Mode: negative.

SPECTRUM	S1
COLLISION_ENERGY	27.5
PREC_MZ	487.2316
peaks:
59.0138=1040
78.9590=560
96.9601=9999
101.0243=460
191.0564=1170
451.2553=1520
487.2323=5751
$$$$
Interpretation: Precursor loses HCl to 451.2553. Small ions: 59.0138 C2H3O2-.

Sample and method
Organism listed for the study: Gardenia jasminoides
Instrument: Q Exactive
Dataset: Reference metabolome of Gardenia jasminoides, several tissues, redundant spectra removed
